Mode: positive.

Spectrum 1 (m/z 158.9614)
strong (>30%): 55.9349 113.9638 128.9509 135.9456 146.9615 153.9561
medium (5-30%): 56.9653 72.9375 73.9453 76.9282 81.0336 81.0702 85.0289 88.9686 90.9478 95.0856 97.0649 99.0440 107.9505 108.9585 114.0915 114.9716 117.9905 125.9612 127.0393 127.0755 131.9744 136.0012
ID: Reads as inorganic or metal-containing ion. Retention time: 1.1 min.

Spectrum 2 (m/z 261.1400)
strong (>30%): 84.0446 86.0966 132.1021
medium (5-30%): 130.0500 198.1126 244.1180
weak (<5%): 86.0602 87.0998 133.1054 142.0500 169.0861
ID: Low-mass fragments fit 86.0966 C5H12N+, 84.0446 C4H6NO+. Often a marker: 86.0966 (leucine or isoleucine immonium), 84.0446 (glutamate or glutamine fragment); isomers are possible. No confident formula. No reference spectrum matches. Retention time: 1.1 min.

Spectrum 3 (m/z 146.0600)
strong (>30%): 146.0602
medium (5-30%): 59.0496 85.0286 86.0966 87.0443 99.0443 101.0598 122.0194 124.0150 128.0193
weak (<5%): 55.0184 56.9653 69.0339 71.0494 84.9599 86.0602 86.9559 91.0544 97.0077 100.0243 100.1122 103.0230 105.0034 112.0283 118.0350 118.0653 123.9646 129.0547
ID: Tentative composition C9H8NO+. Retention time: 1.2 min.

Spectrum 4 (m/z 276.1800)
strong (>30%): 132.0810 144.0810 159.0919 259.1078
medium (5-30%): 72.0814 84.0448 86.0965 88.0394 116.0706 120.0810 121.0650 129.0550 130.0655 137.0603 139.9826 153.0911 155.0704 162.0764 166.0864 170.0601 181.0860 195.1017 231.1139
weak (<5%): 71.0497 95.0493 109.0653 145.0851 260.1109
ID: Tentative composition C13H26NO5+. A better scan would help confirm this. Retention time: 1.2 min.

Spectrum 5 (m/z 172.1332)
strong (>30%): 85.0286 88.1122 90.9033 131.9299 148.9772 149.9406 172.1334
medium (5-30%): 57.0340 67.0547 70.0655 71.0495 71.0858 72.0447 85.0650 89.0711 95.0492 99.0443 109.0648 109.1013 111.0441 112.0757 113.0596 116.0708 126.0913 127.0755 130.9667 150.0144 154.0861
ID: Ion C9H18NO2+, likely [M+H]+ of C9H17NO2; structure open. Retention time: 1.2 min.

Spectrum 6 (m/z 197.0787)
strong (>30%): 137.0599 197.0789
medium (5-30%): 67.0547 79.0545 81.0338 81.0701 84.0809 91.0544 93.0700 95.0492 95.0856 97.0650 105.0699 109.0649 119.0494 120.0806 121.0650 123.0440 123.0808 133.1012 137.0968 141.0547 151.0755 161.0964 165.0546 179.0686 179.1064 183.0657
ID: Precursor loses H2O to 179.0686. Low-mass fragments fit 120.0806 C8H10N+, 95.0856 C7H11+, 81.0701 C6H9+, 67.0547 C5H7+. Often a marker: 120.0806 (phenylalanine immonium); isomers are possible. No confident formula. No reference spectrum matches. Retention time: 1.2 min.

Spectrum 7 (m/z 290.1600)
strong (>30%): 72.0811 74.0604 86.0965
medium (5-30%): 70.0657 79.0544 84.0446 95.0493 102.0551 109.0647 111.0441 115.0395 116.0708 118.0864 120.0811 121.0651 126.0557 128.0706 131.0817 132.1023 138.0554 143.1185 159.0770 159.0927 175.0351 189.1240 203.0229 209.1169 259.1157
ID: Tentative composition C13H24NO6+. Retention time: 1.1 min.
Fragment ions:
- 70.0657: C4H8N+
- 72.0811: C4H10N+
- 74.0604: C3H8NO+
- 79.0544: C6H7+
- 84.0446: C4H6NO+
- 86.0965: C5H12N+
- 95.0493: C6H7O+
- 102.0551: C4H8NO2+
- 109.0647: C7H9O+
- 111.0441: C6H7O2+
- 115.0395: C5H7O3+
- 116.0708: C5H10NO2+
- 118.0864: C5H12NO2+
- 120.0811: C8H10N+
- 121.0651: C8H9O+
- 126.0557: C6H8NO2+
- 128.0706: C6H10NO2+
- 132.1023: C6H14NO2+
- 138.0554: C7H8NO2+
- 209.1169: C12H17O3+ (loss of CH7NO3)

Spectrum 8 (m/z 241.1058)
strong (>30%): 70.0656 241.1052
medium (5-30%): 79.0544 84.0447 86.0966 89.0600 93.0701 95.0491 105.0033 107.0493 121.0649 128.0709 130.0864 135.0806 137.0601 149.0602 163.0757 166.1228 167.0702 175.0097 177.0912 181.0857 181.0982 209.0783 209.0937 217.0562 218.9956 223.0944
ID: Precursor loses H2O to 223.0944, C2H4O2 to 181.0857, C6H10O4 to 95.0491. Low-mass fragments fit 93.0701 C7H9+, 89.0600 C4H9O2+, 86.0966 C5H12N+, 84.0447 C4H6NO+, 79.0544 C6H7+, 70.0656 C4H8N+. Often a marker: 89.0600 (polyethylene glycol unit), 86.0966 (leucine or isoleucine immonium), 84.0447 (glutamate or glutamine fragment); isomers are possible. No confident formula. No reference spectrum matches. Retention time: 1.2 min.

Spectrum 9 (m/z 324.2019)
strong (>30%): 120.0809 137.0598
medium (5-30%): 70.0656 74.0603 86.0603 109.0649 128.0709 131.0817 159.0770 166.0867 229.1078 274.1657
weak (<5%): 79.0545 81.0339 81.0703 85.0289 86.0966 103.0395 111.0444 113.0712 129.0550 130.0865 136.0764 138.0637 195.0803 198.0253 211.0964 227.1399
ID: Tentative composition C14H30NO7+. This ion alone may not settle the call. Retention time: 1.2 min.
Fragment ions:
- 70.0656: C4H8N+
- 74.0603: C3H8NO+
- 86.0603: C4H8NO+
- 109.0649: C7H9O+
- 120.0809: C8H10N+
- 128.0709: C6H10NO2+
- 130.0865: C6H12NO2+
- 136.0764: C8H10NO+
- 137.0598: C8H9O2+
- 166.0867: C9H12NO2+
- 229.1078: C11H17O5+ (loss of C3H13NO2)
- 274.1657: C13H24NO5+ (loss of CH6O2)

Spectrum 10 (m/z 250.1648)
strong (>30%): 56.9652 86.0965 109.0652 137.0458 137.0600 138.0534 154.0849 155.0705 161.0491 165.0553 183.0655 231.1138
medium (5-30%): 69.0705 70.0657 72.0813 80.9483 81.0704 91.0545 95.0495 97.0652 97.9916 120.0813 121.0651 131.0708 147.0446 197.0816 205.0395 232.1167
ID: Tentative composition C11H24NO5+. This ion alone may not settle the call. Retention time: 1.2 min.
Fragment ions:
- 69.0705: C5H9+
- 70.0657: C4H8N+
- 72.0813: C4H10N+
- 81.0704: C6H9+
- 86.0965: C5H12N+
- 91.0545: C7H7+
- 95.0495: C6H7O+
- 97.0652: C6H9O+
- 109.0652: C7H9O+
- 120.0813: C8H10N+
- 121.0651: C8H9O+
- 131.0708: C6H11O3+
- 137.0600: C8H9O2+
- 155.0705: C8H11O3+ (loss of C3H13NO2)

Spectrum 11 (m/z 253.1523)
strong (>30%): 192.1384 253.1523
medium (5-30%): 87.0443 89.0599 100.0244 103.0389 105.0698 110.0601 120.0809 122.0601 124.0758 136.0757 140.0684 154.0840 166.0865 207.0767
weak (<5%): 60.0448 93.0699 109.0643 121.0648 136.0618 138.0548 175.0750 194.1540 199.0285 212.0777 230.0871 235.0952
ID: Ion C11H22N2NaO3+, likely [M+Na]+ of C11H22N2O3; structure open. Class: Carboxylic acids and derivatives. A better scan would help confirm this. Retention time: 1.1 min.
Fragment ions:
- 60.0448: C2H6NO+
- 87.0443: C4H7O2+
- 93.0699: C7H9+
- 103.0389: C4H7O3+
- 105.0698: C8H9+
- 109.0643: C7H9O+
- 110.0601: C6H8NO+
- 120.0809: C8H10N+
- 121.0648: C8H9O+
- 122.0601: C7H8NO+
- 124.0758: C7H10NO+
- 136.0757: C8H10NO+
- 138.0548: C7H8NO2+
- 140.0684: C5H11NNaO2+
- 154.0840: C6H13NNaO2+ (loss of C5H9NO)
- 166.0865: C9H12NO2+ (loss of C2H10NNaO)
- 253.1523: precursor

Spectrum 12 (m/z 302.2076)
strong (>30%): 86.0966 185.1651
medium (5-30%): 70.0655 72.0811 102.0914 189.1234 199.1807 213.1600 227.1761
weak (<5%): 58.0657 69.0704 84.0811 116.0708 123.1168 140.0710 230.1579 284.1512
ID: [M+H]+ of C14H27N3O4; a weak lead is Ile-Val-Ala, CCC(C)C(N)C(=O)NC(C(=O)NC(C)C(=O)O)C(C)C or something close to it. Retention time: 1.1 min.
Fragment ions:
- 58.0657: C3H8N+
- 70.0655: C4H8N+
- 72.0811: C4H10N+
- 86.0966: C5H12N+
- 102.0914: C5H12NO+
- 140.0710: C7H10NO2+
- 185.1651: C10H21N2O+
- 189.1234: C8H17N2O3+
- 199.1807: C11H23N2O+
- 213.1600: C11H21N2O2+ (loss of C3H7NO2)
- 227.1761: C12H23N2O2+ (loss of C2H5NO2)
Candidates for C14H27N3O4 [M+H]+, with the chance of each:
- 0.24 Ile-Val-Ala, CCC(C)C(N)C(=O)NC(C(=O)NC(C)C(=O)O)C(C)C
- 0.04 Val-Ile-Ala, CCC(C)C(NC(=O)C(N)C(C)C)C(=O)NC(C)C(=O)O
- 0.03 Leu-Val-Ala, CC(C)CC(N)C(=O)NC(C(=O)NC(C)C(=O)O)C(C)C
- 0.69 none of these

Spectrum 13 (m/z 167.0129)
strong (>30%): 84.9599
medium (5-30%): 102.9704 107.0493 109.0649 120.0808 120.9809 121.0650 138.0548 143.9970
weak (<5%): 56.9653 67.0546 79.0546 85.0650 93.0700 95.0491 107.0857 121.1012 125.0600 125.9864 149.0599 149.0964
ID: Reads as calcium adduct ion (CaC5H7N2O2+). Retention time: 1.2 min.

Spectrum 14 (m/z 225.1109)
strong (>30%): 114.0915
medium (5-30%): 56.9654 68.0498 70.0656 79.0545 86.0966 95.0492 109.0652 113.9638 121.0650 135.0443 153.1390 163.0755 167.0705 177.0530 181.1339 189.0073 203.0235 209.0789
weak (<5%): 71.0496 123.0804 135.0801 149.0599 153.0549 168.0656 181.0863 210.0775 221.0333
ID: Low-mass fragments fit 86.0966 C5H12N+, 79.0545 C6H7+, 70.0656 C4H8N+, 68.0498 C4H6N+. Often a marker: 86.0966 (leucine or isoleucine immonium); isomers are possible. No confident formula. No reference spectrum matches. Retention time: 1.1 min.

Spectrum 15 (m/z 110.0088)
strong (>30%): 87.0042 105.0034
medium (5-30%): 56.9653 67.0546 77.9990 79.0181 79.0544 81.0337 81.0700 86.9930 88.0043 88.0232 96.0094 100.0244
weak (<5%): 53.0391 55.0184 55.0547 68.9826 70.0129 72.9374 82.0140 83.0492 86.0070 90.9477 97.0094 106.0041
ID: Reads as magnesium adduct ion (MgC3H4NO2+). Retention time: 1.2 min.

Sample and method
Source given for the study: environmental samples
Acquired on: Q Exactive
Preparation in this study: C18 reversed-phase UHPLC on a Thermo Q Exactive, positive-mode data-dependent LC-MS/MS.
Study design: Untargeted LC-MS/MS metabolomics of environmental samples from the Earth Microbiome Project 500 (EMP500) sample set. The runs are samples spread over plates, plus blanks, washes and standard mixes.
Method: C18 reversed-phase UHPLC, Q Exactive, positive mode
Study: EMP 500 Metabolomics
